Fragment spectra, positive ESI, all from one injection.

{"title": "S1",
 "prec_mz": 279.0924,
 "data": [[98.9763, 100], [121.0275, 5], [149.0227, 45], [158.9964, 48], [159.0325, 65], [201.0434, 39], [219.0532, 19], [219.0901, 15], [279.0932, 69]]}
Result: The ion is C18H16OP+. Much of the strong signal is not assigned to this ion. RT = 7.7 min

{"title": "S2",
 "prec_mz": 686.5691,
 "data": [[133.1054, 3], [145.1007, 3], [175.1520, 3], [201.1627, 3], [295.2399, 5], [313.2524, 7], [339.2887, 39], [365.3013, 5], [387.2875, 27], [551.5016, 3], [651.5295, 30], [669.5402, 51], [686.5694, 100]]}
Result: Ion formula probably C43H76NO5+. This scan alone may not settle the call. RT = 7.7 min

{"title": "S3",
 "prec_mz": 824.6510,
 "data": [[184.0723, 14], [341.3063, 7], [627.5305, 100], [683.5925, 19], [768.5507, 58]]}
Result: Ion formula probably C48H91NO7P+. This ion alone may not settle the call. RT = 7.7 min.
Peak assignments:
  627.5305 = C41H71O4+
  341.3063 = C21H41O3+
  184.0723 = C5H15NO4P+

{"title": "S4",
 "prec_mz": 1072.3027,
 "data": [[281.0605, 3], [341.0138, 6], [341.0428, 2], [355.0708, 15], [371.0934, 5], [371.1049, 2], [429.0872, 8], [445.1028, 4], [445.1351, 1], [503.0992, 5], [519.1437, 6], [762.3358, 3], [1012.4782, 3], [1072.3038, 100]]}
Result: Reads as siloxane background ion. This scan alone may not settle the call. RT = 7.8 min

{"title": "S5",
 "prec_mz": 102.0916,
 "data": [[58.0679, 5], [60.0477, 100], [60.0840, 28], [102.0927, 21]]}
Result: Ion formula probably C5H12NO+. Much of the strong signal is not assigned to this ion. RT = 7.8 min

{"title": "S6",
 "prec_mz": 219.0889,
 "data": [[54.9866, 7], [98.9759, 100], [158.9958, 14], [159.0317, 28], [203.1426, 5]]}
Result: Reads as metal adduct ion. RT = 7.8 min

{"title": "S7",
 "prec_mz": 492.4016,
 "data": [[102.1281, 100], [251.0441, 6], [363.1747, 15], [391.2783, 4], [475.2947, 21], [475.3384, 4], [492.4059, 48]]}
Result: Low-mass fragments fit 102.1281 C6H16N+. Candidate ion formulas, none certain: C30H54NO4+, score 0.12. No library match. RT = 7.8 min

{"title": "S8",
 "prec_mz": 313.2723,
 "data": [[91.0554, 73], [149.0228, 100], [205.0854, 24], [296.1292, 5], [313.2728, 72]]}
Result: The ion is C19H37O3+. This scan alone may not settle the call. RT = 7.9 min

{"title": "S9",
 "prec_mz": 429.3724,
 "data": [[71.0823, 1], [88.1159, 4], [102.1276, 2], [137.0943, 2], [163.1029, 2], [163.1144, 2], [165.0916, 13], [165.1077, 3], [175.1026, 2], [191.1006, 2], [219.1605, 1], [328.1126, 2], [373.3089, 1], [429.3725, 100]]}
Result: Ion formula probably C29H49O2+. RT = 7.9 min

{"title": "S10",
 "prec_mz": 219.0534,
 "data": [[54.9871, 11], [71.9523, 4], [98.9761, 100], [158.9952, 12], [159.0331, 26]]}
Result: Reads as metal adduct ion. RT = 8.0 min

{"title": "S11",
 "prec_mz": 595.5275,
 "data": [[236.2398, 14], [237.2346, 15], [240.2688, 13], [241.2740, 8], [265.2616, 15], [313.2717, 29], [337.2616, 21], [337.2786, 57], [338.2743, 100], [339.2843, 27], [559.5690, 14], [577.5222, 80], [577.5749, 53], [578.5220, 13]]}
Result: The ion is C37H71O5+. This scan alone may not settle the call. Much of the strong signal is not assigned to this ion. RT = 8.0 min

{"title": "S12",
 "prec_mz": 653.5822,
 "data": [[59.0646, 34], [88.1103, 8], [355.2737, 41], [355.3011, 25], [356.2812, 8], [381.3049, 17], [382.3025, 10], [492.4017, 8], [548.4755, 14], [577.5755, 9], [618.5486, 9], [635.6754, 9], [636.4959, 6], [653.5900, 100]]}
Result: Ion formula probably C39H77N2O5+. RT = 8.0 min

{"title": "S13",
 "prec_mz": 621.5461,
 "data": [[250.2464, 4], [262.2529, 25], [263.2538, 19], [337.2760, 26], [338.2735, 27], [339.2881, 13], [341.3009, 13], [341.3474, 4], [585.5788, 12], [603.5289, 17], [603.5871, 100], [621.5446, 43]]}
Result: Ion formula probably C39H73O5+. Much of the strong signal is not assigned to this ion. RT = 8.1 min

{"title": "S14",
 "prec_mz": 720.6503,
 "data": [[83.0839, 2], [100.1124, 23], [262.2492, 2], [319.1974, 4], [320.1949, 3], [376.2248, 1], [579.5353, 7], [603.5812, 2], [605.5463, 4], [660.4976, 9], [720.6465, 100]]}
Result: [M+H]+ of C45H85NO5; probably CCCCCCCCC=CCCCCCCCC(=O)OCC(COCCN(CC)CC)OC(=O)CCCCCCCC=CCCCCCCCC or a near isomer. RT = 8.1 min.
Possible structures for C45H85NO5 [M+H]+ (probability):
  CCCCCCCCC=CCCCCCCCC(=O)OCC(COCCN(CC)CC)OC(=O)CCCCCCCC=CCCCCCCCC 71%
  none of these 29%
Peak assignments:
  720.6465 = C45H86NO5+ (precursor)
  605.5463 = C39H73O4+
  579.5353 = C37H71O4+
  100.1124 = C6H14N+

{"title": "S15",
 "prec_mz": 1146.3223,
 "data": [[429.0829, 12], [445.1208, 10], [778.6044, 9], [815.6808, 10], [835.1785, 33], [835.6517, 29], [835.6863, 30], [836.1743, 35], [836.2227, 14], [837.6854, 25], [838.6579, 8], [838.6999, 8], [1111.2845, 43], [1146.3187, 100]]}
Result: Reads as siloxane background ion. This scan alone may not settle the call. RT = 8.1 min

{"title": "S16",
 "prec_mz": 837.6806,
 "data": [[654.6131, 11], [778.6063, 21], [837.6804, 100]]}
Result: Probably SM 42:1;O2, C47H95N2O6P, as [M+Na]+. RT = 8.2 min.
Peak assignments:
  837.6804 = C47H95N2NaO6P+ (precursor)
  778.6063 = C44H86NNaO6P+ loss of C3H9N

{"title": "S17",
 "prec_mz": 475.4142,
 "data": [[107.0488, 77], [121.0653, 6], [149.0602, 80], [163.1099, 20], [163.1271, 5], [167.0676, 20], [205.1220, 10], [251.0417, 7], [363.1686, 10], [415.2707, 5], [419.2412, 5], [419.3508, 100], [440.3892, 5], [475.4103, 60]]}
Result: Mass differences fit C4H8 to 419.3508. Candidate ion formulas, none certain: C31H55O3+, score 0.86. The first would be C31H54O3 as [M+H]+. Assuming C31H55O3+: main product ions: 419.3508 C27H47O3+, 205.1220 C13H17O2+, 149.0602 C9H9O2+, 121.0653 C8H9O+, 107.0488 C7H7O+. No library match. RT = 8.2 min

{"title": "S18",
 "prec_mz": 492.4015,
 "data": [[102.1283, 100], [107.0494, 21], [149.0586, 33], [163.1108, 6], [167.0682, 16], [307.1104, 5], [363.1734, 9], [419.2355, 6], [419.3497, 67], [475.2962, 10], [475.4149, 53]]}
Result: Low-mass fragments fit 107.0494 C7H7O+, 102.1283 C6H16N+. No confident formula. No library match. RT = 8.2 min

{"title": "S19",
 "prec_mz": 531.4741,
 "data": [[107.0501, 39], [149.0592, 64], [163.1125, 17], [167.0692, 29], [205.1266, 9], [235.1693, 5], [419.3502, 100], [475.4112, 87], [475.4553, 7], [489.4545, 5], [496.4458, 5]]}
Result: [M+H]+ of C35H62O3; probably Irganox 1076, CCCCCCCCCCCCCCCCCCOC(=O)CCc1cc(C(C)(C)C)c(O)c(C(C)(C)C)c1 or a near isomer. Class: Fatty Acyls. RT = 8.2 min.
Possible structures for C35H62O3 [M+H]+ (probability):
  Irganox 1076, CCCCCCCCCCCCCCCCCCOC(=O)CCc1cc(C(C)(C)C)c(O)c(C(C)(C)C)c1 77%
  none of these 23%
Peak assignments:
  419.3502 = C27H47O3+
  235.1693 = C15H23O2+
  167.0692 = C9H11O3+
  163.1125 = C11H15O+
  149.0592 = C9H9O2+

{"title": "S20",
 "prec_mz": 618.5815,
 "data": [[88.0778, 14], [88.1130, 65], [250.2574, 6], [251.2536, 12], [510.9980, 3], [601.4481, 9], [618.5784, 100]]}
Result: Ion formula probably C38H77NNaO3+. This ion alone may not settle the call. RT = 8.3 min

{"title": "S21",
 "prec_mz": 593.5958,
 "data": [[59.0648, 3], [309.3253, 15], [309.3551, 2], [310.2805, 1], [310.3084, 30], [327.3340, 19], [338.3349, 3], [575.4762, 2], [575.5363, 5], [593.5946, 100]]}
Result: [M+H]+ of C38H76N2O2; a weak lead is CCCCCCCCCCCCCCCCCC(=O)NCCNC(=O)CCCCCCCCCCCCCCCCC or something close to it. Class: Fatty Acyls. This scan alone may not settle the call. RT = 8.3 min.
Possible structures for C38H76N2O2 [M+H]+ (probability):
  CCCCCCCCCCCCCCCCCC(=O)NCCNC(=O)CCCCCCCCCCCCCCCCC 70%
  none of these 30%
Peak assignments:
  593.5946 = C38H77N2O2+ (precursor)
  310.3084 = C20H40NO+
  309.3253 = C20H41N2+

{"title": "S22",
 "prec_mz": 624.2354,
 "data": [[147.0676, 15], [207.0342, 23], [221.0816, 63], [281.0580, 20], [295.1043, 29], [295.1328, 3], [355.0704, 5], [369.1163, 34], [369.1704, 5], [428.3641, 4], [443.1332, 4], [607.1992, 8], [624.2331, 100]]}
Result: Reads as siloxane background ion. RT = 8.3 min

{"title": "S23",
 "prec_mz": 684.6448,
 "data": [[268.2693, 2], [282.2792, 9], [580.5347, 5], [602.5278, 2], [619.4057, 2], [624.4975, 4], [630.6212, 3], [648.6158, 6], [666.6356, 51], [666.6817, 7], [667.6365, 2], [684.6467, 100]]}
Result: Reads as inorganic or metal-containing ion. RT = 8.5 min

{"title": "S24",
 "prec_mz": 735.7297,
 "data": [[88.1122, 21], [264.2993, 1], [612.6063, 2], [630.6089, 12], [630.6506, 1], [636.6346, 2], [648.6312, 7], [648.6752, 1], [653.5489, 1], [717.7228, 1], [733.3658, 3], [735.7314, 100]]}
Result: Low-mass fragments fit 88.1122 C5H14N+. Candidate ion formulas, none certain: C47H95N2O3+, score 0.24. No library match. RT = 8.6 min

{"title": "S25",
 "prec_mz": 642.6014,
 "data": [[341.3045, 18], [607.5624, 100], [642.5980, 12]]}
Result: Ion formula probably C39H80NO5+. RT = 8.9 min.
Peak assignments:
  642.5980 = C39H80NO5+ (precursor)
  607.5624 = C39H75O4+ loss of H2O + NH3
  341.3045 = C21H41O3+

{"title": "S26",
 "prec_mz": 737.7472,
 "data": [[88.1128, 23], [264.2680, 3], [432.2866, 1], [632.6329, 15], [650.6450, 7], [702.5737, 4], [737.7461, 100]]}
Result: Low-mass fragments fit 88.1128 C5H14N+. Candidate ion formulas, none certain: C47H97N2O3+, score 0.38. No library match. RT = 8.9 min

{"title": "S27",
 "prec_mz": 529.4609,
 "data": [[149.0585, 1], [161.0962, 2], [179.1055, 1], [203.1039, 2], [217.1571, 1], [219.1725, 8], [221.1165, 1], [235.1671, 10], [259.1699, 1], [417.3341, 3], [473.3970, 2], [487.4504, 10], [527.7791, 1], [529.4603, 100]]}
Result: Ion formula probably C35H61O3+. RT = 9.0 min

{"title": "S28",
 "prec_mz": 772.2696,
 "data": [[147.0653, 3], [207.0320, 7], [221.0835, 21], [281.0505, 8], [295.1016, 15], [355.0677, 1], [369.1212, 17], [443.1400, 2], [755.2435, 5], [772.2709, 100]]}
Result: Reads as siloxane background ion. RT = 9.2 min

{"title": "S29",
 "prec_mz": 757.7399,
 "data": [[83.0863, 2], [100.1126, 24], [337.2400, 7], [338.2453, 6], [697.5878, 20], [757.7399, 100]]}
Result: Low-mass fragments fit 100.1126 C6H14N+, 83.0863 C6H11+. No confident formula. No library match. RT = 9.3 min

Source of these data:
Organism: Homo sapiens
Study design: Obese subfertile women underwent a very low energy diet with liquid meal replacement or standard dietary counseling and education. Plasma was profiled before and after the intervention to assess metabolic effects of weight reduction.
Material: plasma
Project: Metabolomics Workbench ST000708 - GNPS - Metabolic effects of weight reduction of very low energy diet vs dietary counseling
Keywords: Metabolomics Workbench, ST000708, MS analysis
